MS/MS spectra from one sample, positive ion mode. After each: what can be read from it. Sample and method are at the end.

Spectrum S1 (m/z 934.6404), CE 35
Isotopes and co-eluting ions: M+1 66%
- 415.177;1.000 (C23H27O7+)
- 527.302;0.803 (C31H43O7+)
- 471.239;0.748 (C27H35O7+)
- 163.112;0.574 (C11H15O+)
- 219.175;0.430 (C15H23O+)
- 637.303;0.362 (C36H45O10+)
- 107.050;0.293 (C7H7O+ hydroxybenzyl)
- 693.366;0.259 (C40H53O10+)
- 581.240;0.217 (C32H37O10+)
- 563.229;0.217
- 675.355;0.210
- 731.418;0.203
- 619.293;0.183
- 83.050;0.175 (C5H7O+)
- 149.060;0.171 (C9H9O2+)
- 583.365;0.110 (C35H51O7+)
- 749.429;0.092 (C44H61O10+ loss of C12H27N)
- 639.427;0.073 (C39H59O7+)
-> [M+NH4]+ of C56H84O10, probably CC(C)(C)c1cc(CCC(=O)OCC(CO)(COC(=O)CCc2cc(C(C)(C)C)c(O)c(C(C)(C)C)c2)COC(=O)CCc2cc(C(C)(C)C)c(O)c(C(C)(C)C)c2)cc(C(C)(C)C)c1O. (p = 0.75). It comes off at 1.0 min.
Chance of each structure for C56H84O10 [M+NH4]+: CC(C)(C)c1cc(CCC(=O)OCC(CO)(COC(=O)CCc2cc(C(C)(C)C)c(O)c(C(C)(C)C)c2)COC(=O)CCc2cc(C(C)(C)C)c(O)c(C(C)(C)C)c2)cc(C(C)(C)C)c1O 75%; something else 25%

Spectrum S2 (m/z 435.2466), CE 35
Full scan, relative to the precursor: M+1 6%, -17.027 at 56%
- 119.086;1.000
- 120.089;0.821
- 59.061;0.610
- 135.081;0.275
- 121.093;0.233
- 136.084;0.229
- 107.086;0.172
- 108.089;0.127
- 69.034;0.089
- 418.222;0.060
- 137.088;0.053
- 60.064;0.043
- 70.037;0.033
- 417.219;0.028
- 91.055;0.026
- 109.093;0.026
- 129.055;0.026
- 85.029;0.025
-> Tentative formulas, best first: C21H36N2NaO6+ (73% of fragment height). It comes off at 1.2 min.

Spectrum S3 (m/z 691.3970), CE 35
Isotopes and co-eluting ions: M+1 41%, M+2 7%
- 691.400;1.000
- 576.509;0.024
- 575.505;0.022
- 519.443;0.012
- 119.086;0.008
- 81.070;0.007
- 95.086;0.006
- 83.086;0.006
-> Best ion formula, uncertain: C40H60KO7+. This ion alone may not settle the call. It comes off at 1.0 min.

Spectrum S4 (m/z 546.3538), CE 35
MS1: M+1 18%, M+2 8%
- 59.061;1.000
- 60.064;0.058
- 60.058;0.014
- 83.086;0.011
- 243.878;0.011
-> Tentative formulas, best first: C30H48N3O6+ (78% of fragment height). It comes off at 0.9 min.

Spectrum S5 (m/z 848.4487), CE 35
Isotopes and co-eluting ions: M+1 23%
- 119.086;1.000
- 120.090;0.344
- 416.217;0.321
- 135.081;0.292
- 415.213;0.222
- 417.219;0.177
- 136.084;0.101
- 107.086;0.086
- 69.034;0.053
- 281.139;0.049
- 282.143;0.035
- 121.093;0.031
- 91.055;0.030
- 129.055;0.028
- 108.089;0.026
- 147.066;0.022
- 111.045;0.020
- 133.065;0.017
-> No confident match or formula. It comes off at 1.1 min.

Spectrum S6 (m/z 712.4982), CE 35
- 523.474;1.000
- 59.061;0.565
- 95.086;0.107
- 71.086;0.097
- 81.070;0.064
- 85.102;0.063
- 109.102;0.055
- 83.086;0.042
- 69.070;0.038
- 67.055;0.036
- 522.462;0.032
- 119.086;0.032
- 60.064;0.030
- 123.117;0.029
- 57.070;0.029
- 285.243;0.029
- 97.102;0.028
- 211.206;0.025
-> Not annotated. The spectrum may be mixed. It comes off at 1.0 min.

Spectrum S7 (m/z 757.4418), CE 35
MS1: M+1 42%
- 210.977;1.000 (C3H9KO6P+)
- 59.061;0.721
- 757.444;0.679 (C38H71KO10P+ precursor)
- 547.474;0.093 (C35H63O4+)
- 585.430;0.038
- 81.070;0.031
- 69.070;0.026
- 83.086;0.024
- 95.086;0.023
- 121.101;0.019
- 67.054;0.017
- 192.967;0.016
- 109.101;0.015
- 97.102;0.014
- 123.117;0.014
- 93.070;0.012
- 135.117;0.012
- 197.082;0.012
-> Best ion formula, uncertain: C38H71KO10P+. (p = 0.65). It comes off at 1.0 min.

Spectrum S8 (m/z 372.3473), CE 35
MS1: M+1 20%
- 106.087;1.000 (C4H12NO2+)
- 88.076;0.527 (C4H10NO+)
- 372.349;0.245 (C22H46NO3+ precursor)
- 311.295;0.168 (C20H39O2+ loss of C2H7NO)
- 70.066;0.134 (C4H8N+)
- 354.337;0.041
- 57.070;0.030
- 71.086;0.023
- 95.086;0.015
- 69.070;0.012
- 81.070;0.012
- 116.071;0.011
- 67.054;0.010
-> C22H46NO3+; most likely C22H45NO3 as [M+H]+. No structure assigned. Likely class: Fatty Acyls. (p = 0.88). It comes off at 1.1 min.
Chance of each structure for C22H45NO3 [M+H]+: N,N-bis(2-hydroxyethyl)octadecanamide, CCCCCCCCCCCCCCCCCC(=O)N(CCO)CCO 30%; 2-(2-hydroxyethylamino)ethyl octadecanoate, CCCCCCCCCCCCCCCCCC(=O)OCCNCCO 7%; something else 63%

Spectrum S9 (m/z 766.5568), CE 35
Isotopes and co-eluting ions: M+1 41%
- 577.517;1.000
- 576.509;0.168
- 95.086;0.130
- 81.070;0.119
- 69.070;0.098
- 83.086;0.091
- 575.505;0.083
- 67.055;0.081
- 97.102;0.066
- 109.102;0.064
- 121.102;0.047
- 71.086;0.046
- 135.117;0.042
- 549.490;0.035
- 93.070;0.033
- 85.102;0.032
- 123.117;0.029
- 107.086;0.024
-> Composition C40H81NO10P+; not identified further. It comes off at 1.0 min.

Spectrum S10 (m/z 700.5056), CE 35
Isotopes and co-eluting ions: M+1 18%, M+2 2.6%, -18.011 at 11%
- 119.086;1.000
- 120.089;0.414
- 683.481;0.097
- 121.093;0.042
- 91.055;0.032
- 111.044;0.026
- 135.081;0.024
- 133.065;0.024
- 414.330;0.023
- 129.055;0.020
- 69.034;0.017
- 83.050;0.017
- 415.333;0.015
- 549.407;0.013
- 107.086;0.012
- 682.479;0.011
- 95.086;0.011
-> Best ion formula, uncertain: C42H68NO7+. What was isolated is the M+2 isotope of that ion. (p = 0.63). It comes off at 1.0 min.

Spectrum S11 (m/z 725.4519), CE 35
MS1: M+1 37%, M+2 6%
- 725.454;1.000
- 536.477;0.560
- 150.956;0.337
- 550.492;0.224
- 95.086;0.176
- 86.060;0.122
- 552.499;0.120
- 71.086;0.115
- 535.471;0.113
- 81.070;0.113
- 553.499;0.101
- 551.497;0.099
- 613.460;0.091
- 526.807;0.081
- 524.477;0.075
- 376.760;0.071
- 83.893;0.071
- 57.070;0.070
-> Composition C38H71KO8P+; not identified further. This ion alone may not settle the call. It comes off at 0.9 min.

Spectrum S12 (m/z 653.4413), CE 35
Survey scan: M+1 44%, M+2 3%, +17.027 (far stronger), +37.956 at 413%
- 119.086;1.000 (C9H11+)
- 91.055;0.035
- 133.065;0.020
- 653.446;0.013 (C40H61O7+ precursor)
- 117.070;0.010
-> Best ion formula, uncertain: C40H61O7+. This ion alone may not settle the call. (p = 0.75). It comes off at 1.0 min.

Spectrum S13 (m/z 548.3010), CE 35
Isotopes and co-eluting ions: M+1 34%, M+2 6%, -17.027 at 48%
- 119.086;1.000 (C9H11+)
- 530.433;0.463
- 531.437;0.300
- 133.065;0.141 (C9H9O+)
- 292.203;0.125 (C16H26N3O2+)
- 531.276;0.083 (C25H43N2O8S+ loss of NH3)
- 263.129;0.066 (C15H19O4+)
- 209.129;0.057 (C11H17N2O2+)
- 81.070;0.035
- 293.206;0.033
- 218.129;0.031
- 69.070;0.029
- 397.202;0.027
- 95.086;0.026
- 411.181;0.024
- 135.081;0.024
- 83.050;0.024
- 67.055;0.023
-> Best ion formula, uncertain: C25H46N3O8S+. The call may need more than this one scan. (p = 0.62). It comes off at 1.1 min.
Chance of each structure for C25H45N3O8S [M+H]+: CCCCCCCCCCCCOC(=O)CCSCC(NC(=O)CCC(N)C(=O)O)C(=O)NCC(=O)O (in silico) 11%; something else 89%

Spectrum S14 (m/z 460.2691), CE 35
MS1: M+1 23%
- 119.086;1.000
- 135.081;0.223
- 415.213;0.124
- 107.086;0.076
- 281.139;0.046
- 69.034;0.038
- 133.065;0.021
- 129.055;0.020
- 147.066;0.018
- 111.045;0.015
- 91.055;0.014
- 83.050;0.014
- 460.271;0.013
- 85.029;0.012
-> Losses from the precursor: C2H7N to 415.213. Tentative formulas, best first: C26H38NO6+ (100% of fragment height). If C26H38NO6+: main product ions: 415.213 C24H31O6+, 281.139 C15H21O5+, 135.081 C9H11O+, 119.086 C9H11+, 107.086 C8H11+. It comes off at 1.2 min.

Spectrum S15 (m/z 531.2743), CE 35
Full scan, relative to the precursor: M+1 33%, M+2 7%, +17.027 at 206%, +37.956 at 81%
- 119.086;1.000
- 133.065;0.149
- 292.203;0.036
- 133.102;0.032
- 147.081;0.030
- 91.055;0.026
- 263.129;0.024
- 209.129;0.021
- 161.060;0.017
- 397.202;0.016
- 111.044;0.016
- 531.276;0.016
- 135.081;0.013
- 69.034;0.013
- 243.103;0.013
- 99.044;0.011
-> Tentative formulas, best first: C33H39O6+ (90% of fragment height); C25H43N2O8S+ (94% of fragment height). If C33H39O6+: fragment formulas: 133.065 C9H9O+, 119.086 C9H11+. It comes off at 1.1 min.

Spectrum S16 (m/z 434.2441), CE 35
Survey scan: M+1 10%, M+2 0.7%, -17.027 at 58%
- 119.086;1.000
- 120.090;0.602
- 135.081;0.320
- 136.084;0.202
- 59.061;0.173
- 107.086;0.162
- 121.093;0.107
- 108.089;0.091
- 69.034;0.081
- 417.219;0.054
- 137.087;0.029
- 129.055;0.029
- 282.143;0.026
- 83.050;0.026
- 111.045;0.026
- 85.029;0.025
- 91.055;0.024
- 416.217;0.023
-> Tentative formulas, best first: C26H32N3O3+ (78% of fragment height). If right, neutral C26H31N3O3, [M+H]+. If C26H32N3O3+: peaks explained: 417.219 C26H29N2O3+, 135.081 C9H11O+, 119.086 C9H11+, 107.086 C8H11+, 69.034 C4H5O+, 59.061 C2H7N2+. It comes off at 1.1 min.

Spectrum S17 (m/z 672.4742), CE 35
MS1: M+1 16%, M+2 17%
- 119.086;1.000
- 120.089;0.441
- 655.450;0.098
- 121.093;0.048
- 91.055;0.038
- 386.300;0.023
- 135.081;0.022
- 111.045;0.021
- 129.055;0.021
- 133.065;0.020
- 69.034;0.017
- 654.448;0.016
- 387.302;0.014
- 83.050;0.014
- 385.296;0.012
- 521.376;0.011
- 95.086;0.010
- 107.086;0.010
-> Tentative formulas, best first: C42H62N3O4+ (92% of fragment height). It comes off at 1.0 min.

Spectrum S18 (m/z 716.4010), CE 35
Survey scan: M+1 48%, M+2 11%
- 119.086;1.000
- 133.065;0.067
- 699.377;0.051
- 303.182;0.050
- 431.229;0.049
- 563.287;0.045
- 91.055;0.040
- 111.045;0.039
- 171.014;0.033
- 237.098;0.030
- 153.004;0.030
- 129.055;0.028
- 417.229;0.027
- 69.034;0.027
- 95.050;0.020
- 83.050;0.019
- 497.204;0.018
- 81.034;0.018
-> Tentative formulas, best first: C39H58NO11+ (100% of fragment height). If right, neutral C39H54O11, [M+NH4]+. If C39H58NO11+: peaks explained: 699.377 C39H55O11+, 563.287 C30H43O10+, 431.229 C21H35O9+, 303.182 C15H27O6+, 133.065 C9H9O+, 119.086 C9H11+. It comes off at 1.0 min.

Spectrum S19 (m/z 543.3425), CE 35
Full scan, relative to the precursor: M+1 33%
- 59.061;1.000 (C2H7N2+)
- 89.060;0.026
- 448.944;0.021
- 107.956;0.020
- 80.022;0.016
- 192.924;0.015
- 66.960;0.015
- 83.969;0.015
-> Best ion formula, uncertain: C31H47N2O6+. This ion alone may not settle the call. (p = 0.80). It comes off at 1.1 min.

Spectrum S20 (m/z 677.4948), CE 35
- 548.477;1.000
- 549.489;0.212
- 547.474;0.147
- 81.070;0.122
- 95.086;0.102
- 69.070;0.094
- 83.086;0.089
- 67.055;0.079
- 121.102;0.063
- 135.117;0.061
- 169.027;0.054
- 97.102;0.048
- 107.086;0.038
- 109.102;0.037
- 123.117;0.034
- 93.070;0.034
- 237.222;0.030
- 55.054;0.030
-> Composition C36H71NO8P+; not identified further. What was isolated is the M+1 isotope of that ion. It comes off at 0.9 min.

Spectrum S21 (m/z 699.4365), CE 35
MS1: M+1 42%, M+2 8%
- 699.437;1.000 (C36H69KO8P+ precursor)
- 150.956;0.333 (CH5KO4P+)
- 587.444;0.120
- 119.086;0.109 (C9H11+)
- 561.377;0.089
- 576.583;0.040
- 237.212;0.034
- 156.937;0.033
- 364.286;0.029
- 100.033;0.027
- 119.945;0.026
- 71.086;0.026 (C5H11+)
-> [M+K]+ of C36H69O8P; a weak lead is CCCCCCC=CCCCCCCCC(=O)OC(COC(=O)CCCCCCCCCCCCCCC)COP(=O)(O)OC or something close to it. Likely class: Glycerophospholipids. This ion alone may not settle the call. (p = 0.62). It comes off at 0.9 min.

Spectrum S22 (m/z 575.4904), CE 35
- 558.465;1.000 (C34H60N3O3+ loss of NH3)
- 292.203;0.230 (C16H26N3O2+)
- 209.129;0.104 (C11H17N2O2+)
- 81.070;0.099 (C6H9+)
- 95.086;0.095 (C7H11+)
- 69.070;0.088 (C5H9+)
- 83.086;0.070 (C6H11+)
- 67.055;0.069 (C5H7+)
- 540.454;0.052 (C34H58N3O2+ loss of H2O + NH3)
- 218.129;0.050 (C12H16N3O+)
- 121.102;0.047 (C9H13+)
- 97.102;0.045 (C7H13+)
- 109.102;0.044 (C8H13+)
- 93.070;0.039
- 135.117;0.037
- 208.145;0.032
- 107.086;0.030
- 79.055;0.026
-> C34H63N4O3+; most likely C34H59N3O3 as [M+NH4]+. No structure assigned. (p = 0.80) The spectrum may be mixed. It comes off at 1.0 min.
Chance of each structure for C34H59N3O3 [M+NH4]+: CCCCCCCCCCCCCCCCCC(=O)Nc1cc(NC(=O)C(C)(C)C)cc(NC(=O)C(C)(C)C)c1 (in silico) 10%; something else 90%

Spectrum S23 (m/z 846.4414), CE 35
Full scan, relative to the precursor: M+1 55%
- 119.086;1.000 (C9H11+)
- 415.214;0.389 (C24H31O6+)
- 135.081;0.308 (C9H11O+)
- 107.086;0.083 (C8H11+)
- 281.140;0.057 (C15H21O5+)
- 69.034;0.041 (C4H5O+)
- 129.055;0.027
- 91.055;0.026
- 133.065;0.020
- 111.045;0.019
- 147.066;0.019
- 295.119;0.016
- 83.050;0.016
- 85.029;0.014
- 397.203;0.011
- 81.034;0.010
-> Best ion formula, uncertain: C48H64NO12+. This ion alone may not settle the call. (p = 0.69). It comes off at 1.1 min.

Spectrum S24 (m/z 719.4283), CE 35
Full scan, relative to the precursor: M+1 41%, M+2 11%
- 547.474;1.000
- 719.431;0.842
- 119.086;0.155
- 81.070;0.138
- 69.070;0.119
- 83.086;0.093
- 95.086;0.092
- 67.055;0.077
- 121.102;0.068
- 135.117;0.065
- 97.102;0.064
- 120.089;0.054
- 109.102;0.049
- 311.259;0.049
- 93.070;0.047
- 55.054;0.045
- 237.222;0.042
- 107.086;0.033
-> Best ion formula, uncertain: C42H64KO7+. This ion alone may not settle the call. It comes off at 1.1 min.

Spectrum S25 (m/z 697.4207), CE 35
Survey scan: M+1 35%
- 697.421;1.000 (C36H67KO8P+ precursor)
- 524.479;0.441
- 525.480;0.363
- 150.956;0.331 (CH5KO4P+)
- 95.086;0.156 (C7H11+)
- 71.086;0.130 (C5H11+)
- 523.473;0.108 (C33H63O4+ loss of C3H4KO4P)
- 219.794;0.100
- 221.134;0.090
- 224.994;0.083 (C4H11KO6P+)
- 102.928;0.081
- 57.070;0.080 (C4H9+)
- 119.086;0.079 (C9H11+)
- 134.172;0.076
-> Composition C36H67KO8P+; not identified further. This ion alone may not settle the call. (p = 0.95). It comes off at 0.9 min.

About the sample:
Sample origin: Vibrio cholerae
Acquired on: Thermo Fusion Orbitrap
Strain: N16961 background
Method: hilic pos
Material: bacterial cells
Data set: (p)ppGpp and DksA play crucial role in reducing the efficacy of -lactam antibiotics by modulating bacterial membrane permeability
